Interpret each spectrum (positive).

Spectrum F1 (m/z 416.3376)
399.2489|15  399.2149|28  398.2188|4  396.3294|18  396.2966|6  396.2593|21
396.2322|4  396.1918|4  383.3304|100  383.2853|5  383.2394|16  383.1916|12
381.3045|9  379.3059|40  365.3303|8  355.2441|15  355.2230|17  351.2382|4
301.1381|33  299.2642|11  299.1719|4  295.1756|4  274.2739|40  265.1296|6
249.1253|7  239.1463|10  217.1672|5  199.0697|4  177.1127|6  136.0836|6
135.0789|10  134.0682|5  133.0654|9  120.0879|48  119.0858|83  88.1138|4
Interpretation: Losses from the precursor: HF to 396.3294. By mass alone: 119.0858 C9H11+. RT 1.2 min.

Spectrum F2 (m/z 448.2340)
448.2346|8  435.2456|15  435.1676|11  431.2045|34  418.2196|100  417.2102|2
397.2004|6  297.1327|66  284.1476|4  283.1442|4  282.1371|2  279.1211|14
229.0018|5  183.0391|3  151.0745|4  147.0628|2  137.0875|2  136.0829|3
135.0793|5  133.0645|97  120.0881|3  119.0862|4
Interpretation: Best ion formula, uncertain: C24H34NO7+. This scan alone may not settle the call. RT 0.6 min.
Peak formulas, by exact mass: m/z 133.0645 C9H9O+ | m/z 135.0793 C9H11O+ | m/z 279.1211 C15H19O5+ | m/z 297.1327 C15H21O6+ | m/z 418.2196 C23H32NO6+ (CH2O lost) | m/z 431.2045 C24H31O7+ (NH3 lost) | m/z 448.2346 precursor

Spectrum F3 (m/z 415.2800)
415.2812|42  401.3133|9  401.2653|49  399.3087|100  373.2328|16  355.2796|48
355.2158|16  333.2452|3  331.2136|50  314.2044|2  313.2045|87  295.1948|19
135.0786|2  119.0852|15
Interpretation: Losses from the precursor: C3H6 to 373.2328. By mass alone: 119.0852 C9H11+. RT 2.3 min.

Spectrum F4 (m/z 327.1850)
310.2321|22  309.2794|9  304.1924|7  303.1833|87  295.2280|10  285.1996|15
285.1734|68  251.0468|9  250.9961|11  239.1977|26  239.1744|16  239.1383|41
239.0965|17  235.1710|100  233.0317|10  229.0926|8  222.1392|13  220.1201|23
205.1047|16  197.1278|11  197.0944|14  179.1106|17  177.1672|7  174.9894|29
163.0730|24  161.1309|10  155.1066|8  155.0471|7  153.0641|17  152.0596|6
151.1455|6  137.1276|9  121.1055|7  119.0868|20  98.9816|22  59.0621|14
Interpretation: Losses from the precursor: C2H2O to 285.1734. RT 1.5 min.

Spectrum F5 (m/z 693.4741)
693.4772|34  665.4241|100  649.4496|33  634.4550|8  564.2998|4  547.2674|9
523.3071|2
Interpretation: Best ion formula, uncertain: C34H70NaO12+. Another ion of the same compound would help confirm this. Some main peaks are unassigned, so the spectrum may be mixed. RT 1.5 min.

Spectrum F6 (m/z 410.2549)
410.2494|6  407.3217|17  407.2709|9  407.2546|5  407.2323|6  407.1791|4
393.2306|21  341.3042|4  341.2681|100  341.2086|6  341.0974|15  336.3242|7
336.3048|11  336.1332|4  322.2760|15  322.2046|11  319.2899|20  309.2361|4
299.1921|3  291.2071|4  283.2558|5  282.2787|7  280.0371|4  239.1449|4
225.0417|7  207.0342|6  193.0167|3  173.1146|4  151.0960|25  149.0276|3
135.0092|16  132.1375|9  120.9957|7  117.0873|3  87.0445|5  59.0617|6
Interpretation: By mass alone: 132.1375 C7H18NO+, 87.0445 C4H7O2+. RT 1.8 min.

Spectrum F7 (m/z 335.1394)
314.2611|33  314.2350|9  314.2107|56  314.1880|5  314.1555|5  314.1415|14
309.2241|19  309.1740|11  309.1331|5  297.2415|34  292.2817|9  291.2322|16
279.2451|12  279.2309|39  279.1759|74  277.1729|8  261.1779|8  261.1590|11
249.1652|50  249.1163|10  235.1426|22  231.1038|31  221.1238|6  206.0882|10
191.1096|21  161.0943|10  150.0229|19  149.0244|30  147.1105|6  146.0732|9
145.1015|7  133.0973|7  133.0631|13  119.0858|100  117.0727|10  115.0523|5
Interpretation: By mass alone: 145.1015 C11H13+, 119.0858 C9H11+. RT 1.3 min.

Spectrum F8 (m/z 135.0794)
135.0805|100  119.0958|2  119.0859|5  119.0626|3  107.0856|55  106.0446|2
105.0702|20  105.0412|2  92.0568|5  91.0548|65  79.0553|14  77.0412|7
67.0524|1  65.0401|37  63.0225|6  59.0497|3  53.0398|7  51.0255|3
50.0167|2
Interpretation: By mass alone: 119.0859 C9H11+, 107.0856 C8H11+, 105.0702 C8H9+, 91.0548 C7H7+, 63.0225 C5H3+. Often a marker: 91.0548 (benzyl or tropylium); isomers are possible. RT 0.8 min.

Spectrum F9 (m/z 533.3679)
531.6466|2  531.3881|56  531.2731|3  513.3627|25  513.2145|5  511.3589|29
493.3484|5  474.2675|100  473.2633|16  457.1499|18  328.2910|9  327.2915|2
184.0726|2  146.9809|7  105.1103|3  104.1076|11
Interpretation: Losses from the precursor: HF to 513.3627. By mass alone: 104.1076 C5H14NO+. RT 1.9 min.

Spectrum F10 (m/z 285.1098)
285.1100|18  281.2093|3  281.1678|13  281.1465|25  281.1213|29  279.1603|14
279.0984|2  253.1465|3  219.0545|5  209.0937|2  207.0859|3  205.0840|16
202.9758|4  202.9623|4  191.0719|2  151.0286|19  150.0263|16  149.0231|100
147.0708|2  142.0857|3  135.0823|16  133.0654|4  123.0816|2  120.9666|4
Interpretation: Best ion formula, uncertain: C15H18NaO4+. RT 0.5 min.

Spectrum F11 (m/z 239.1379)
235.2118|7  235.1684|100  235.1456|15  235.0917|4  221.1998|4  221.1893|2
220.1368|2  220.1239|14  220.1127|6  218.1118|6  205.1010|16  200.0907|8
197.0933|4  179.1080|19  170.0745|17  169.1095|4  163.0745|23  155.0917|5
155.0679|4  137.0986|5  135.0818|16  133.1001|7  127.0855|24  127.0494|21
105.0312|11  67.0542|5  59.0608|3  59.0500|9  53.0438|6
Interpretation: By mass alone: 127.0494 C5H7N2O2+, 59.0500 C3H7O+. RT 1.5 min.

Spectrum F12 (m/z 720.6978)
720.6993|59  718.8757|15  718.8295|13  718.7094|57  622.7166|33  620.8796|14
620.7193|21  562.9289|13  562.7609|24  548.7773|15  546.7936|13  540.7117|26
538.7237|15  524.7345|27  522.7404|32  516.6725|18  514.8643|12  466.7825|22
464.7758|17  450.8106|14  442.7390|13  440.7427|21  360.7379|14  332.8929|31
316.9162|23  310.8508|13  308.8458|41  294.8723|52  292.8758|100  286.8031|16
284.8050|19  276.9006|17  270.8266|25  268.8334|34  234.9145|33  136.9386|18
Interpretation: Best ion formula, uncertain: C48H91NNaO+. Some main peaks are unassigned, so the spectrum may be mixed. RT 0.4 min.

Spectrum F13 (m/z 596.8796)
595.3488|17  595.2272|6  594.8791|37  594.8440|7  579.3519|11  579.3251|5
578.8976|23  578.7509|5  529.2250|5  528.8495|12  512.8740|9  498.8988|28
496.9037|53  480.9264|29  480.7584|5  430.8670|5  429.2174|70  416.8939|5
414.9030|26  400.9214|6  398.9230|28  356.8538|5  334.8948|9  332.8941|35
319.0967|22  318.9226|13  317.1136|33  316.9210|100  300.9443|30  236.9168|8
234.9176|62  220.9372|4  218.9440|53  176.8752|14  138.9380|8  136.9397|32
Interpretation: Likely inorganic or metal-containing ion. This scan alone may not settle the call. RT 0.5 min.

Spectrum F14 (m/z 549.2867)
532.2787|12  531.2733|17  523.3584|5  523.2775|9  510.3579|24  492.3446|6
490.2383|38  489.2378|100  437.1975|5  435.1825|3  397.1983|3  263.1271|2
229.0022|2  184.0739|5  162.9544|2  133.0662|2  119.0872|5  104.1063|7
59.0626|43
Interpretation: Losses from the precursor: H2O to 531.2733. By mass alone: 104.1063 C5H14NO+. RT 1.9 min.

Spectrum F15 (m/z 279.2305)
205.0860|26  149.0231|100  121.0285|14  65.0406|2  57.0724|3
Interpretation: Best ion formula, uncertain: C16H32NaO2+. Another ion of the same compound would help confirm this. Some main peaks are unassigned, so the spectrum may be mixed. RT 2.3 min.

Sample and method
Sample origin: Mus musculus
Sex: female
Material: retinal tissue
Method: QTOF positive mode
Time: 1 year old
Genotype: ABCA1/ABCG1 double knockout, macrophage specific (LysM Cre)
Project: Metabolomics Workbench ST000681 - GNPS - Retinal tissue knockout to study efflux of cholesterol (AGCA1/G1 double KO - TY and LysM cre)
MassIVE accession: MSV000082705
